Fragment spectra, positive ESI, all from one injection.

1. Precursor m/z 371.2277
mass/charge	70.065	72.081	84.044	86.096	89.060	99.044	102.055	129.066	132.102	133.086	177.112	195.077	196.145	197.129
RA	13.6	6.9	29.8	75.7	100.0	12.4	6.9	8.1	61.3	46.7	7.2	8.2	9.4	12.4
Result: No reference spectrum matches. No confident formula. Low-mass fragments fit 133.086 C6H13O3+, 132.102 C6H14NO2+, 129.066 C5H9N2O2+, 102.055 C4H8NO2+, 99.044 C5H7O2+, 89.060 C4H9O2+, 86.096 C5H12N+, 84.044 C4H6NO+, 72.081 C4H10N+, 70.065 C4H8N+. Often a marker: 133.086 (polyethylene glycol unit), 89.060 (polyethylene glycol unit), 86.096 (leucine or isoleucine immonium); isomers are possible. Observed at 2.4 min.

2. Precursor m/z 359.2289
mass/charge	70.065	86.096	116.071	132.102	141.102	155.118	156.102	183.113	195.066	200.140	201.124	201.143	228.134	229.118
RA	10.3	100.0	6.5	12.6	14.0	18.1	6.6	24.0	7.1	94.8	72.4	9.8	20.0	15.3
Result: Tentatively Asn-Leu-Ile, CCC(C)C(NC(=O)C(CC(C)C)NC(=O)C(N)CC(N)=O)C(=O)O or a related isomer (C16H30N4O5, [M+H]+). Likely class: Polypeptides. Observed at 2.5 min.
Assigned peaks: 229.118 C10H17N2O4+; 228.134 C10H18N3O3+; 201.124 C9H17N2O3+; 200.140 C9H18N3O2+; 195.066 C10H11O4+; 183.113 C9H15N2O2+; 156.102 C8H14NO2+; 155.118 C8H15N2O+; 141.102 C7H13N2O+; 132.102 C6H14NO2+; 116.071 C5H10NO2+; 86.096 C5H12N+; 70.065 C4H8N+

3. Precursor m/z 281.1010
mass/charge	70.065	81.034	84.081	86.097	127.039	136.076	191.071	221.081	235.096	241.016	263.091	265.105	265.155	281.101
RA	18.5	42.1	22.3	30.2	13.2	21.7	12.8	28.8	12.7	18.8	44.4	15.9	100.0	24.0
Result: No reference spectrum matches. No confident formula. Neutral losses: H2O to 263.091, CH2O2 to 235.096, C2H4O2 to 221.081. Low-mass fragments fit 136.076 C8H10NO+, 127.039 C6H7O3+, 86.097 C5H12N+, 84.081 C5H10N+, 81.034 C5H5O+, 70.065 C4H8N+. Often a marker: 136.076 (tyrosine immonium), 86.097 (leucine or isoleucine immonium), 84.081 (lysine or pipecolate immonium); isomers are possible. Observed at 2.2 min.

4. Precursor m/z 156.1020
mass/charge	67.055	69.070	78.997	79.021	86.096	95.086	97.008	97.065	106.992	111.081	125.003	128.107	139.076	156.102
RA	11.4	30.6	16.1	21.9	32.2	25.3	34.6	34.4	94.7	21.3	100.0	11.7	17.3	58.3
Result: Ion C8H14NO2+, likely [M+H]+ of C8H13NO2; structure open. Observed at 2.3 min.

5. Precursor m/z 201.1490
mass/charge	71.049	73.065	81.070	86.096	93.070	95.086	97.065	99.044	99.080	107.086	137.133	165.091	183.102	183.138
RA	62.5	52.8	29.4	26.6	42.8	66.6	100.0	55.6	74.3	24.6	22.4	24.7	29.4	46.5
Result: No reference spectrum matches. No confident formula. Neutral losses: H2O to 183.138, CH2O2 + H2O to 137.133. Low-mass fragments fit 137.133 C10H17+, 99.080 C6H11O+, 99.044 C5H7O2+, 97.065 C6H9O+, 95.086 C7H11+, 81.070 C6H9+, 73.065 C4H9O+, 71.049 C4H7O+. Observed at 2.3 min.

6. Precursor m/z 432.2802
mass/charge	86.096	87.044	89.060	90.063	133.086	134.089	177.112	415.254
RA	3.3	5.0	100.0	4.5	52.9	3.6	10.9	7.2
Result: [M+NH4]+ of C18H38O10, probably Nonaethylene glycol, OCCOCCOCCOCCOCCOCCOCCOCCOCCO. Likely class: Organooxygen compounds. Observed at 2.5 min.
Structure candidates for C18H38O10 [M+NH4]+, most likely first: Nonaethylene glycol, OCCOCCOCCOCCOCCOCCOCCOCCOCCO 87%; none of these 13%
Assigned peaks: 415.254 C18H39O10+; 177.112 C8H17O4+; 133.086 C6H13O3+; 89.060 C4H9O2+; 87.044 C4H7O2+

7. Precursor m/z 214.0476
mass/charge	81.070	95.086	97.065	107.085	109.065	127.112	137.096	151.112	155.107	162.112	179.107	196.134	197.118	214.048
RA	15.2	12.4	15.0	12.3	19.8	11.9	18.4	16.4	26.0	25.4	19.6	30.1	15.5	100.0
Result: The ion is C10H9NNaO3+. This ion alone may not settle the call. Much of the strong signal is not assigned to this ion. Observed at 2.4 min.

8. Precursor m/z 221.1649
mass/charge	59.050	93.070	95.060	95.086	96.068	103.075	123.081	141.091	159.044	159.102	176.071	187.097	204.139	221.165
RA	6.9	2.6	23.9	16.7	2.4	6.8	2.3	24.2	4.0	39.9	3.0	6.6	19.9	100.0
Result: Ion C13H21N2O+, likely [M+H]+ of C13H20N2O; structure open. Observed at 2.4 min.

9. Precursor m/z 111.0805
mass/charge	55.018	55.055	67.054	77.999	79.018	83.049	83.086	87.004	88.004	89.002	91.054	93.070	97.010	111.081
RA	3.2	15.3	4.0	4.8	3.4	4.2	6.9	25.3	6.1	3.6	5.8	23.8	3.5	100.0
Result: Ion C7H11O+, likely [M+H]+ of C7H10O; structure open. Observed at 2.4 min.
Assigned peaks: 111.081 C7H11O+ precursor; 93.070 C7H9+; 83.086 C6H11+; 83.049 C5H7O+; 67.054 C5H7+; 55.055 C4H7+; 55.018 C3H3O+

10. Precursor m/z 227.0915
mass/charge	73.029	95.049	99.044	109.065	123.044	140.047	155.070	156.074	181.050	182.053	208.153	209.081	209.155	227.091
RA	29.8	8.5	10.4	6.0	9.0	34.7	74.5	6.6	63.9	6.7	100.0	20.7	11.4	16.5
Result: Ion C11H15O5+, likely [M+H]+ of C11H14O5; structure open. Likely class: Organooxygen compounds. Observed at 2.4 min.
Structure candidates for C11H14O5 [M+H]+, most likely first: COc1cc(C(=O)CCO)cc(OC)c1O 44%; COc1cc(C(=O)CCO)cc(CO)c1O 3%; none of these 53%
Assigned peaks: 227.091 C11H15O5+ precursor; 209.081 C11H13O4+; 181.050 C9H9O4+; 155.070 C8H11O3+; 140.047 C7H8O3+•; 123.044 C7H7O2+; 109.065 C7H9O+; 99.044 C5H7O2+; 95.049 C6H7O+; 73.029 C3H5O2+

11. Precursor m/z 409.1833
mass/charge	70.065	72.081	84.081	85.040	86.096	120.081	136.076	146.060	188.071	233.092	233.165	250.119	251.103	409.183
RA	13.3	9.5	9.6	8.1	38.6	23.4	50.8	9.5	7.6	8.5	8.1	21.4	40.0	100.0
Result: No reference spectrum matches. Formula candidates: C17H25N6O6+ (score 0.25, explains 100%). Low-mass fragments fit 136.076 C8H10NO+, 120.081 C8H10N+, 86.096 C5H12N+, 85.040 C3H5N2O+, 84.081 C5H10N+, 72.081 C4H10N+, 70.065 C4H8N+. Often a marker: 136.076 (tyrosine immonium), 120.081 (phenylalanine immonium), 86.096 (leucine or isoleucine immonium); isomers are possible. Observed at 2.4 min.

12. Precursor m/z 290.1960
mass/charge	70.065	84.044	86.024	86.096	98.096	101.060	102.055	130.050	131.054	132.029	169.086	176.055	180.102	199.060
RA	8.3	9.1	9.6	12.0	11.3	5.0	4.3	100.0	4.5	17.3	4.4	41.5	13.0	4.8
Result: Best ion formula, uncertain: C14H28NO5+. Observed at 2.3 min.
Assigned peaks: 176.055 C6H10NO5+; 132.029 C4H6NO4+; 130.050 C5H8NO3+; 102.055 C4H8NO2+; 101.060 C5H9O2+; 98.096 C6H12N+; 86.096 C5H12N+; 86.024 C3H4NO2+; 84.044 C4H6NO+; 70.065 C4H8N+

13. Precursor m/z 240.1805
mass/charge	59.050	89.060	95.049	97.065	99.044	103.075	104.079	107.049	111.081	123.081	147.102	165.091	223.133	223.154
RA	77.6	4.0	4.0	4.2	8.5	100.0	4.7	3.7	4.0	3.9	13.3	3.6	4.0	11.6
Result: [M+NH4]+ of C10H22O5, probably Tetraglyme, COCCOCCOCCOCCOC. Observed at 2.4 min.
Structure candidates for C10H22O5 [M+NH4]+, most likely first: Tetraglyme, COCCOCCOCCOCCOC 79%; none of these 21%
Assigned peaks: 223.154 C10H23O5+; 147.102 C7H15O3+; 103.075 C5H11O2+; 99.044 C5H7O2+; 97.065 C6H9O+; 89.060 C4H9O2+; 59.050 C3H7O+

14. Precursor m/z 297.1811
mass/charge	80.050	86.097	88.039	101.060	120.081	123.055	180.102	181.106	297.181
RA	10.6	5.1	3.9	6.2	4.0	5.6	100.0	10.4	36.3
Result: Ion C15H25N2O4+, likely [M+H]+ of C15H24N2O4; structure open. A better scan would help confirm this. Observed at 2.3 min.
Assigned peaks: 297.181 C15H25N2O4+ precursor; 180.102 C10H14NO2+; 123.055 C6H7N2O+; 101.060 C5H9O2+; 86.097 C5H12N+; 80.050 C5H6N+

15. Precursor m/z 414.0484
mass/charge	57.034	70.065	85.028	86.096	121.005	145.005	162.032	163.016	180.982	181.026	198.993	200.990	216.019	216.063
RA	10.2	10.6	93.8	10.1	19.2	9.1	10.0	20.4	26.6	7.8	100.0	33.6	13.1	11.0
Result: [M+NH4]+ of C12H19Cl3O8; probably Sucralose, OCC1OC(OC2(CCl)OC(CCl)C(O)C2O)C(O)C(O)C1Cl or a near isomer. Likely class: Organooxygen compounds. Observed at 2.4 min.
Structure candidates for C12H19Cl3O8 [M+NH4]+, most likely first: Sucralose, OCC1OC(OC2(CCl)OC(CCl)C(O)C2O)C(O)C(O)C1Cl 46%; OCC1OC(CCl)(OC2OC(CCl)C(Cl)C(O)C2O)C(O)C1O 8%; OC1C(CCl)OC(OC2(CCl)OC(CCl)C(O)C2O)C(O)C1O 6%; OCC1(OC2OC(CCl)C(Cl)C(O)C2O)OC(CCl)C(O)C1O 5%; none of these 35%
Assigned peaks: 216.063 C6H15ClNO5+; 216.019 C6H12Cl2NO3+; 198.993 C6H9Cl2O3+; 181.026 C6H10ClO4+; 180.982 C6H7Cl2O2+; 163.016 C6H8ClO3+; 162.032 C6H9ClNO2+; 145.005 C6H6ClO2+; 121.005 C4H6ClO2+; 85.028 C4H5O2+; 57.034 C3H5O+

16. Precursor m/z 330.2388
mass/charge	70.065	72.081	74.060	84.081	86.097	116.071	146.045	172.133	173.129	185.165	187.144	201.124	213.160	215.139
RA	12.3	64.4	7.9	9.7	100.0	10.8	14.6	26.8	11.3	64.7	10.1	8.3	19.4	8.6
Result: Ion C16H32N3O4+, likely [M+H]+ of C16H31N3O4; structure open. Observed at 2.3 min.
Structure candidates for C16H31N3O4 [M+H]+, most likely first: Leu-Val-Val, CC(C)CC(N)C(=O)NC(C(=O)NC(C(=O)O)C(C)C)C(C)C 11%; Ile-Val-Val, CCC(C)C(N)C(=O)NC(C(=O)NC(C(=O)O)C(C)C)C(C)C 5%; Val-Ile-Val, CCC(C)C(NC(=O)C(N)C(C)C)C(=O)NC(C(=O)O)C(C)C 5%; Val-Leu-Val, CC(C)CC(NC(=O)C(N)C(C)C)C(=O)NC(C(=O)O)C(C)C 3%; none of these 76%
Assigned peaks: 215.139 C10H19N2O3+; 213.160 C11H21N2O2+; 201.124 C9H17N2O3+; 187.144 C9H19N2O2+; 185.165 C10H21N2O+; 173.129 C8H17N2O2+; 172.133 C9H18NO2+; 146.045 C5H8NO4+; 116.071 C5H10NO2+; 86.097 C5H12N+; 84.081 C5H10N+; 74.060 C3H8NO+; 72.081 C4H10N+; 70.065 C4H8N+

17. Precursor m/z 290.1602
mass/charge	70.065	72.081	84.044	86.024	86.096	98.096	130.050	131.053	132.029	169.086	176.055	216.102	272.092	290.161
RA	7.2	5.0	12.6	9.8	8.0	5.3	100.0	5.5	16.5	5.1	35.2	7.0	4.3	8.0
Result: Ion C13H24NO6+, likely [M+H]+ of C13H23NO6; structure open. Likely class: Carboxylic acids and derivatives. Observed at 2.4 min.
Assigned peaks: 290.161 C13H24NO6+ precursor; 176.055 C6H10NO5+; 169.086 C9H13O3+; 132.029 C4H6NO4+; 130.050 C5H8NO3+; 98.096 C6H12N+; 86.096 C5H12N+; 86.024 C3H4NO2+; 84.044 C4H6NO+; 72.081 C4H10N+; 70.065 C4H8N+

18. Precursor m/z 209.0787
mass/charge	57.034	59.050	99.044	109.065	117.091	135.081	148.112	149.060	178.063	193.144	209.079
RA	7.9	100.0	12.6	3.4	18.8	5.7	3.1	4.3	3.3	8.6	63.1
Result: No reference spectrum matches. No confident formula. Low-mass fragments fit 117.091 C6H13O2+, 99.044 C5H7O2+, 59.050 C3H7O+, 57.034 C3H5O+. Observed at 2.2 min.

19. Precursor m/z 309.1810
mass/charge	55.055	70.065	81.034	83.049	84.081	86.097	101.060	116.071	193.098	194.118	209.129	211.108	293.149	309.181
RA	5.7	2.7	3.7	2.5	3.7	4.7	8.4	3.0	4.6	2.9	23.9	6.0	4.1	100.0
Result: Ion C16H25N2O4+, likely [M+H]+ of C16H24N2O4; structure open. A better scan would help confirm this. Observed at 2.3 min.
Assigned peaks: 309.181 C16H25N2O4+ precursor; 293.149 C15H21N2O4+; 211.108 C10H15N2O3+; 209.129 C11H17N2O2+; 194.118 C11H16NO2+; 193.098 C10H13N2O2+; 116.071 C5H10NO2+; 101.060 C5H9O2+; 86.097 C5H12N+; 84.081 C5H10N+; 83.049 C5H7O+; 81.034 C5H5O+; 70.065 C4H8N+; 55.055 C4H7+

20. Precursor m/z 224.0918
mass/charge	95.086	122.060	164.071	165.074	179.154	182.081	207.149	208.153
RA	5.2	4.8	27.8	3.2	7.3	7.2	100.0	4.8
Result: Ion C11H14NO4+, likely [M+H]+ of C11H13NO4; structure open. Much of the strong signal is not assigned to this ion. Observed at 2.4 min.

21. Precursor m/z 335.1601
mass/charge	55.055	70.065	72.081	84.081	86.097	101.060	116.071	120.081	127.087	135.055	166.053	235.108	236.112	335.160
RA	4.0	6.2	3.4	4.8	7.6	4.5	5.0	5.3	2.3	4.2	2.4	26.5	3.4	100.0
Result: Best ion formula, uncertain: C17H23N2O5+. This ion alone may not settle the call. Observed at 2.4 min.
Assigned peaks: 335.160 C17H23N2O5+ precursor; 235.108 C12H15N2O3+; 135.055 C7H7N2O+; 127.087 C6H11N2O+; 120.081 C8H10N+; 116.071 C5H10NO2+; 101.060 C5H9O2+; 86.097 C5H12N+; 84.081 C5H10N+; 72.081 C4H10N+; 70.065 C4H8N+; 55.055 C4H7+

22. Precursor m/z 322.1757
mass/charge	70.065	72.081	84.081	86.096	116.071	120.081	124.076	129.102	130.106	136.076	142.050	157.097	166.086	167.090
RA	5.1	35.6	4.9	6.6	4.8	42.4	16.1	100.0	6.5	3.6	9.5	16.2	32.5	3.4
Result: Tentatively Val-Gly-Phe, CC(C)C(N)C(=O)NCC(=O)NC(Cc1ccccc1)C(=O)O or a related isomer (C16H23N3O4, [M+H]+). Likely class: Polypeptides. Observed at 2.5 min.
Structure candidates for C16H23N3O4 [M+H]+, most likely first: Val-Gly-Phe, CC(C)C(N)C(=O)NCC(=O)NC(Cc1ccccc1)C(=O)O 65%; none of these 35%
Assigned peaks: 166.086 C9H12NO2+; 157.097 C7H13N2O2+; 142.050 C6H8NO3+; 129.102 C6H13N2O+; 124.076 C7H10NO+; 120.081 C8H10N+; 116.071 C5H10NO2+; 86.096 C5H12N+; 84.081 C5H10N+; 72.081 C4H10N+; 70.065 C4H8N+

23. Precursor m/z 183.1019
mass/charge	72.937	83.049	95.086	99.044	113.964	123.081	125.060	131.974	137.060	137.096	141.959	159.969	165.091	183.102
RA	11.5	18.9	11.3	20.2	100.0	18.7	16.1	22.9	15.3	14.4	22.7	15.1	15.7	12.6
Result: Ion C10H15O3+, likely [M+H]+ of C10H14O3; structure open. Much of the strong signal is not assigned to this ion. Observed at 2.4 min.

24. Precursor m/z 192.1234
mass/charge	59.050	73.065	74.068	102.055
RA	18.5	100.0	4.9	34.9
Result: Ion C8H18NO4+, likely [M+H]+ of C8H17NO4; structure open. Likely class: Carboxylic acids and derivatives. Observed at 2.3 min.
Structure candidates for C8H17NO4 [M+H]+, most likely first: 1-(1-methoxypropan-2-yloxy)propan-2-yl carbamate, COCC(C)OCC(C)OC(N)=O 14%; 2-(2-methoxypropoxy)propyl carbamate, COC(C)COC(C)COC(N)=O 3%; none of these 83%
Assigned peaks: 102.055 C4H8NO2+; 73.065 C4H9O+; 59.050 C3H7O+

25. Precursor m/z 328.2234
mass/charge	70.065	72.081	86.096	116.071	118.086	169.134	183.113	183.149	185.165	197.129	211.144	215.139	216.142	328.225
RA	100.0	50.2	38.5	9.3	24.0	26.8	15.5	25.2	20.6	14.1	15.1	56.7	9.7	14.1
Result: Tentatively CCC(C)C(NC(=O)C1CCCN1C(=O)C(N)C(C)C)C(=O)O or a related isomer (C16H29N3O4, [M+H]+). Observed at 2.3 min.
Structure candidates for C16H29N3O4 [M+H]+, most likely first: Ile-Pro-Val, CCC(C)C(N)C(=O)N1CCCC1C(=O)NC(C(=O)O)C(C)C 28%; Leu-Pro-Val, CC(C)CC(N)C(=O)N1CCCC1C(=O)NC(C(=O)O)C(C)C 10%; CCC(C)C(NC(=O)C1CCCN1C(=O)C(N)C(C)C)C(=O)O 3%; none of these 59%
Assigned peaks: 328.225 C16H30N3O4+ precursor; 215.139 C10H19N2O3+; 211.144 C11H19N2O2+; 197.129 C10H17N2O2+; 185.165 C10H21N2O+; 183.149 C10H19N2O+; 183.113 C9H15N2O2+; 169.134 C9H17N2O+; 118.086 C5H12NO2+; 116.071 C5H10NO2+; 86.096 C5H12N+; 72.081 C4H10N+; 70.065 C4H8N+

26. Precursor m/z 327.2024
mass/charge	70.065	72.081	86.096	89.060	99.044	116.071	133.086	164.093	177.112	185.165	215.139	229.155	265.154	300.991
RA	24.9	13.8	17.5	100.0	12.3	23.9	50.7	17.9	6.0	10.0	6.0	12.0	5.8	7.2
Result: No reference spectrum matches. Formula candidates: C15H27N4O4+ (score 0.45, explains 87%). Low-mass fragments fit 164.093 C7H10N5+, 133.086 C6H13O3+, 116.071 C5H10NO2+, 99.044 C5H7O2+, 89.060 C4H9O2+, 86.096 C5H12N+, 72.081 C4H10N+, 70.065 C4H8N+. Often a marker: 133.086 (polyethylene glycol unit), 89.060 (polyethylene glycol unit), 86.096 (leucine or isoleucine immonium); isomers are possible. Observed at 2.2 min.

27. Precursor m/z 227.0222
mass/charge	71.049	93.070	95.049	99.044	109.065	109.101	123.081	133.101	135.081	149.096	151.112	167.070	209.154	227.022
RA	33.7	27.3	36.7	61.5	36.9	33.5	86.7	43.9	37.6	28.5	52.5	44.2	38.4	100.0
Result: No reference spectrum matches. No confident formula. Low-mass fragments fit 99.044 C5H7O2+, 95.049 C6H7O+, 71.049 C4H7O+. Observed at 2.3 min.

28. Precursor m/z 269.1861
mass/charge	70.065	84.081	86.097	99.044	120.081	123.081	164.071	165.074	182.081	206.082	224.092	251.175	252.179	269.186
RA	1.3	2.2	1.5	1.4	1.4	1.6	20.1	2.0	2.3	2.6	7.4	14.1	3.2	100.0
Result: The ion is C14H25N2O3+. A better scan would help confirm this. Observed at 2.3 min.

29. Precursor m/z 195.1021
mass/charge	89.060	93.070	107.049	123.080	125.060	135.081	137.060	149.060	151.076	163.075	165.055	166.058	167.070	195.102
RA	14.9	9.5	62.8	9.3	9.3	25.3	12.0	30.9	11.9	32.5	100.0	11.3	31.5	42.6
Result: Ion C11H15O3+, likely [M+H]+ of C11H14O3; structure open. Observed at 2.3 min.
Assigned peaks: 195.102 C11H15O3+ precursor; 167.070 C9H11O3+; 165.055 C9H9O3+; 163.075 C10H11O2+; 151.076 C9H11O2+; 149.060 C9H9O2+; 137.060 C8H9O2+; 135.081 C9H11O+; 125.060 C7H9O2+; 123.080 C8H11O+; 107.049 C7H7O+; 93.070 C7H9+

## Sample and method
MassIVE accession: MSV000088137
